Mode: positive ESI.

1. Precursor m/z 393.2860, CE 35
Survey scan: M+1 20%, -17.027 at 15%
57.0701 <3%>, 112.8960 <5%>, 293.1875 <3%>, 302.1874 <6%>,
376.2608 <100%> C21H34N3O3+ loss of NH3
Tentatively CC(C)(C)C(=O)Nc1cc(NC(=O)C(C)(C)C)cc(NC(=O)C(C)(C)C)c1 or a related isomer (C21H33N3O3, [M+NH4]+). Elutes at 148 s.
Structure candidates for C21H33N3O3 [M+NH4]+, most likely first: CC(C)(C)C(=O)Nc1cc(NC(=O)C(C)(C)C)cc(NC(=O)C(C)(C)C)c1 (36%) | not listed (64%)

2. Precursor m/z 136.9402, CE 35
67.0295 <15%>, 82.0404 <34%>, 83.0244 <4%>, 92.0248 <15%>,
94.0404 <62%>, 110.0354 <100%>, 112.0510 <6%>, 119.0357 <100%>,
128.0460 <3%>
No confident match or formula. The spectrum may be mixed. Elutes at 149 s.

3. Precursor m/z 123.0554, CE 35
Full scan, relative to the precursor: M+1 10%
53.0388 <5%> C4H5+ loss of C2H2N2O, 63.9324 <4%>, 78.0341 <7%> C5H4N+ loss of CH3NO, 80.0499 <70%> C5H6N+ loss of HNCO,
82.0528 <14%>, 96.0446 <16%> C5H6NO+ loss of HCN, 123.0557 <100%> precursor
[M+H]+ of C6H6N2O; probably Nicotinamide, NC(=O)c1cccnc1 or a near isomer. Class: Pyridines and derivatives. Elutes at 149 s.
Structure candidates for C6H6N2O [M+H]+, most likely first: Nicotinamide, NC(=O)c1cccnc1 (44%) | not listed (56%)

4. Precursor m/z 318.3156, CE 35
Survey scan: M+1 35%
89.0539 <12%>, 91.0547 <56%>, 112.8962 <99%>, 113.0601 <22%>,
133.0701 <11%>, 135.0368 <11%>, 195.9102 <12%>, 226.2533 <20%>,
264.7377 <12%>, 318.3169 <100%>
The ion is C22H40N+. This scan alone may not settle the call. Some main peaks are unassigned, so the spectrum may be mixed. Elutes at 149 s.

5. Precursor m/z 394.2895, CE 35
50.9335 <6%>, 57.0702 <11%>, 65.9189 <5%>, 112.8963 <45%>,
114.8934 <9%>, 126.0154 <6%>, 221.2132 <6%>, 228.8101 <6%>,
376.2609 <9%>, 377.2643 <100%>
Ion formula probably C21H37N4O3+. The selected precursor is its M+1 isotope peak. The spectrum may be mixed. Elutes at 149 s.

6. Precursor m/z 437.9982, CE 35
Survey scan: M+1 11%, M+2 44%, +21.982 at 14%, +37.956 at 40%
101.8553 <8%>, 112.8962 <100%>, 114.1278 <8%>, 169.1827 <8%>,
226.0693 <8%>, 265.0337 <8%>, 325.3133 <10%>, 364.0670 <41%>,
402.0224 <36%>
Neutral losses: HCl to 402.0224. Low-mass fragments fit 114.1278 C7H16N+. Elutes at 149 s.

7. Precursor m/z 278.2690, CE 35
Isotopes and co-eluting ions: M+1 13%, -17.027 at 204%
57.0702 <32%> C4H9+, 59.0495 <100%> C3H7O+, 70.0918 <4%>, 71.0859 <31%> C5H11+,
85.1017 <19%> C6H13+, 103.0758 <67%> C5H11O2+, 110.0504 <4%>, 121.0861 <12%> C5H13O3+,
134.0412 <4%>, 139.9975 <3%>, 149.0235 <8%>, 154.0919 <4%>,
219.0575 <6%>
Tentatively 1-[2-(2-methoxyethoxy)ethoxy]decane, CCCCCCCCCCOCCOCCOC or a related isomer (C15H32O3, [M+NH4]+). Class: Organooxygen compounds. Elutes at 151 s.
Structure candidates for C15H32O3 [M+NH4]+, most likely first: 1-[2-(2-methoxyethoxy)ethoxy]decane, CCCCCCCCCCOCCOCCOC (52%) | 2-(1-decoxypropan-2-yloxy)ethanol, CCCCCCCCCCOCC(C)OCCO (4%) | not listed (44%)

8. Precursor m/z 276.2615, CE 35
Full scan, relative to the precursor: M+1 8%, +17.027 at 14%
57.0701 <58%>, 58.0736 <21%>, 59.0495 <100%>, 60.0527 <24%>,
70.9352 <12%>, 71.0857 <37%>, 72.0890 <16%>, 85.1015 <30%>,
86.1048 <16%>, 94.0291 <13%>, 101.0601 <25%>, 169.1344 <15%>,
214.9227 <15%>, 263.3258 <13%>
Likely formula C16H34O3 ([M+H]+, ion C16H35O3+). The selected precursor is its M+1 isotope peak. Elutes at 151 s.

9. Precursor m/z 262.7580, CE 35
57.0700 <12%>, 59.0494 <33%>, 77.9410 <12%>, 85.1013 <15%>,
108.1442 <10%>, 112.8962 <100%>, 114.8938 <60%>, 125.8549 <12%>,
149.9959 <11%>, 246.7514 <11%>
Low-mass fragments fit 59.0494 C3H7O+, 57.0700 C4H9+. Elutes at 151 s.

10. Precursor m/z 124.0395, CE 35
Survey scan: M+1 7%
55.0286 <1%>, 55.9971 <1%>, 68.0497 <3%> C4H6N+ loss of C2O2, 78.0341 <2%>,
78.0972 <1%>, 80.0499 <44%> C5H6N+ loss of CO2, 96.0448 <30%> C5H6NO+ loss of CO, 111.0315 <1%>,
124.0398 <100%> precursor
[M+H]+ of C6H5NO2; probably nicotinic acid, O=C(O)c1cccnc1 or a near isomer. Class: Pyridines and derivatives. Elutes at 151 s.
Structure candidates for C6H5NO2 [M+H]+, most likely first: nicotinic acid, O=C(O)c1cccnc1 (47%) | Isonicotinic acid, O=C(O)c1ccncc1 (7%) | 1,4-dihydrofuro[3,4-b]pyrrol-6-one, O=C1OCc2cc[nH]c21 (3%) | not listed (43%)

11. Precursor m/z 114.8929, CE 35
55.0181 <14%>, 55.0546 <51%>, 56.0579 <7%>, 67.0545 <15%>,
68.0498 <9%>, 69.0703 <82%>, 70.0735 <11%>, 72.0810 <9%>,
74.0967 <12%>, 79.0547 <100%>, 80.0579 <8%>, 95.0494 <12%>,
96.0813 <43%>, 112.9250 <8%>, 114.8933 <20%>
Unknown. The spectrum may be mixed. Elutes at 152 s.

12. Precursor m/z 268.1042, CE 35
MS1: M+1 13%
136.0624 <100%> C5H6N5+ protonated adenine, 268.1048 <6%> precursor
Likely Adenosine, Nc1ncnc2c1ncn2C1OC(CO)C(O)C1O (C10H13N5O4, [M+H]+). This scan alone may not settle the call. Elutes at 152 s.
Structure candidates for C10H13N5O4 [M+H]+, most likely first: Adenosine, Nc1ncnc2c1ncn2C1OC(CO)C(O)C1O (73%) | not listed (27%)

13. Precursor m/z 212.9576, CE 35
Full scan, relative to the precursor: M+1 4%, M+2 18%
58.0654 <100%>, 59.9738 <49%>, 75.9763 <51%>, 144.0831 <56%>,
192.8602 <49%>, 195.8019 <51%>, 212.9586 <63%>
Likely inorganic or metal-containing ion. Elutes at 152 s.

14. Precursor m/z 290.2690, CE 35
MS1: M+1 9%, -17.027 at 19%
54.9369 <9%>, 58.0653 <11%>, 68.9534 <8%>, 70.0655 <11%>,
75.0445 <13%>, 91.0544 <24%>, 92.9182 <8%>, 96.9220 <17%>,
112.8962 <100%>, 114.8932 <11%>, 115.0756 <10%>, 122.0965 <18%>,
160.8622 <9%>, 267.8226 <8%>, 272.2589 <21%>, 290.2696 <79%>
Ion formula probably C16H36NO3+. This scan alone may not settle the call. Elutes at 152 s.

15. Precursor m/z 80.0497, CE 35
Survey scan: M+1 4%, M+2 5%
53.0388 <2%> C4H5+ loss of HCN, 63.9980 <1%>, 80.0499 <100%> precursor
Ion formula probably C5H6N+. Possibly formed in the source. Elutes at 153 s.

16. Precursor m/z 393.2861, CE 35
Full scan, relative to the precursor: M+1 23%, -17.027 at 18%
57.0700 <8%> C4H9+, 112.8959 <3%>, 209.1290 <4%>, 292.2033 <2%>,
293.1865 <4%> C16H25N2O3+, 302.1874 <5%>, 376.2607 <100%> C21H34N3O3+ loss of NH3
Tentatively CC(C)(C)C(=O)Nc1cc(NC(=O)C(C)(C)C)cc(NC(=O)C(C)(C)C)c1 or a related isomer (C21H33N3O3, [M+NH4]+). Elutes at 154 s.
Structure candidates for C21H33N3O3 [M+NH4]+, most likely first: CC(C)(C)C(=O)Nc1cc(NC(=O)C(C)(C)C)cc(NC(=O)C(C)(C)C)c1 (36%) | not listed (64%)

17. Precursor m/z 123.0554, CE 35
53.0388 <9%> C4H5+ loss of C2H2N2O, 78.0341 <7%> C5H4N+ loss of CH3NO, 79.8751 <5%>, 80.0499 <72%> C5H6N+ loss of HNCO,
82.0527 <13%>, 96.0449 <21%> C5H6NO+ loss of HCN, 96.0478 <4%>, 98.9138 <4%>,
103.8867 <4%>, 113.9636 <5%>, 123.0558 <100%> precursor
Tentatively Nicotinamide, NC(=O)c1cccnc1 or a related isomer (C6H6N2O, [M+H]+). Elutes at 154 s.
Structure candidates for C6H6N2O [M+H]+, most likely first: Nicotinamide, NC(=O)c1cccnc1 (42%) | Isonicotinamide, NC(=O)c1ccncc1 (4%) | not listed (54%)

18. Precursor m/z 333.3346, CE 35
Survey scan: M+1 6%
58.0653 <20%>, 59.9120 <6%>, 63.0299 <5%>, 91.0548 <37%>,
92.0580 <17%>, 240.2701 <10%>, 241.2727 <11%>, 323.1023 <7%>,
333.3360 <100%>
[M]+ of C23H42N; probably Benzyl-dimethyl-tetradecylammonium, CCCCCCCCCCCCCC[N+](C)(C)Cc1ccccc1 or a near isomer. The selected precursor is its M+1 isotope peak. Elutes at 154 s.

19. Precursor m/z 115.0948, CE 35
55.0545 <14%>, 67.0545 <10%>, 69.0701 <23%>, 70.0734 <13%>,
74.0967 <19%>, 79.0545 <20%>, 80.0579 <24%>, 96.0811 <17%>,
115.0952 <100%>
The ion is C6H12NO+. The selected precursor is its M+1 isotope peak. The spectrum may be mixed. Elutes at 154 s.

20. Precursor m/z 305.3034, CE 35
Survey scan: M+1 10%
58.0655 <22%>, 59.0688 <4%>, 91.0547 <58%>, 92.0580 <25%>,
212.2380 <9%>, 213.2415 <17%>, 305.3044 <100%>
[M]+ of C21H38N: Benzododecinium, CCCCCCCCCCCC[N+](C)(C)Cc1ccccc1, or an isomer much like it. Class: Benzene and substituted derivatives. The selected precursor is its M+1 isotope peak. Elutes at 155 s.

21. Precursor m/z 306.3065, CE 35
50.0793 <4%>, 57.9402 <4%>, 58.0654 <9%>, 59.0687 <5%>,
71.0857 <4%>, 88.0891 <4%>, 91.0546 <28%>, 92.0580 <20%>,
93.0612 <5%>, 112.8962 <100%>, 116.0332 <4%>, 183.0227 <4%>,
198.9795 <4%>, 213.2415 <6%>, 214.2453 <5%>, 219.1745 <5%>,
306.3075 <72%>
Ion formula probably C21H38N+. The selected precursor is its M+2 isotope peak. The spectrum may be mixed. Elutes at 156 s.

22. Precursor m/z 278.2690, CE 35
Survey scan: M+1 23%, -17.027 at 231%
57.0702 <37%> C4H9+, 59.0495 <100%> C3H7O+, 71.0859 <34%> C5H11+, 81.9604 <4%>,
85.1016 <28%> C6H13+, 103.0758 <77%> C5H11O2+, 113.0104 <5%>, 121.0863 <16%> C5H13O3+,
131.8941 <4%>, 149.0235 <5%>, 158.1936 <4%>, 176.1353 <4%>,
181.8107 <4%>, 219.0572 <7%>
Tentatively 1-[2-(2-methoxyethoxy)ethoxy]decane, CCCCCCCCCCOCCOCCOC or a related isomer (C15H32O3, [M+NH4]+). Elutes at 156 s.
Structure candidates for C15H32O3 [M+NH4]+, most likely first: 1-[2-(2-methoxyethoxy)ethoxy]decane, CCCCCCCCCCOCCOCCOC (52%) | 2-(1-decoxypropan-2-yloxy)ethanol, CCCCCCCCCCOCC(C)OCCO (4%) | not listed (44%)

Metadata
Organism: Vibrio cholerae
Mass spectrometer: Thermo Fusion Orbitrap
Material: bacterial cells
Strain: N16961 background
Genotype: wild type
Method: hilic pos
Run details: sample source: Bacterial origin
Title: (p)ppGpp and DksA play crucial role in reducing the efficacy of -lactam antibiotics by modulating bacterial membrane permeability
